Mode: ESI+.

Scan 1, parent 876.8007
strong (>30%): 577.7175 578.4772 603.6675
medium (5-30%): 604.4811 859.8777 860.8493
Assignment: Tentative composition C55H106NO6+. Retention time: 28.1 min.

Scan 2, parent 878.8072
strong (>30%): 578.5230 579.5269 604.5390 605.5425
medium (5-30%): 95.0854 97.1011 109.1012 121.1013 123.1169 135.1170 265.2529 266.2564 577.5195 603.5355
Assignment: Tentative composition C55H106NO6+. The selected precursor is its M+2 isotope peak. Retention time: 28.1 min.

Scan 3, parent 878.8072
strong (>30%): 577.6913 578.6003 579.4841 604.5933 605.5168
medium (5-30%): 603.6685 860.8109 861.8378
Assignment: Tentative composition C55H106NO6+. The selected precursor is its M+2 isotope peak. Estimated probability 0.57. Retention time: 28.2 min.

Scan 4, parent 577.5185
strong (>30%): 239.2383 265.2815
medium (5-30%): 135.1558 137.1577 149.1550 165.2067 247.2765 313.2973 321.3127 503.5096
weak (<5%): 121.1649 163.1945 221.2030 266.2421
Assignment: The ion is C37H69O4+. This scan alone may not settle the call. Retention time: 28.2 min.

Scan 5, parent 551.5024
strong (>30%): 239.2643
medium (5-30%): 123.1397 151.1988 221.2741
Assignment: The ion is C35H67O4+. This scan alone may not settle the call. Retention time: 28.2 min.

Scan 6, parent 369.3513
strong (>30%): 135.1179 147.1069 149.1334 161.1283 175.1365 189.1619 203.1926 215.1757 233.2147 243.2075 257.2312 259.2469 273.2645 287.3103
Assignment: Tentative composition C27H45+. This scan alone may not settle the call. Some main peaks are unassigned, so the spectrum may be mixed. Retention time: 28.3 min.

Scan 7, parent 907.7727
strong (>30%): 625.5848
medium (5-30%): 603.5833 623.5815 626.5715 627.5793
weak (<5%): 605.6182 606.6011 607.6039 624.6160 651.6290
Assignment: Tentative composition C57H104NaO6+. Retention time: 28.3 min.

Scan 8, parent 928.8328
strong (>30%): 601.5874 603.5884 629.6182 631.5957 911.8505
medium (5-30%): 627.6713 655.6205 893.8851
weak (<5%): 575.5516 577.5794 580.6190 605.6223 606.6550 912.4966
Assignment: The ion is C59H110NO6+. This scan alone may not settle the call. Retention time: 28.3 min.

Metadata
Acquired on: LTQ Velos ETD
Run type: pooled QC
Method: LC-MS/MS lipidomics positive mode
Project: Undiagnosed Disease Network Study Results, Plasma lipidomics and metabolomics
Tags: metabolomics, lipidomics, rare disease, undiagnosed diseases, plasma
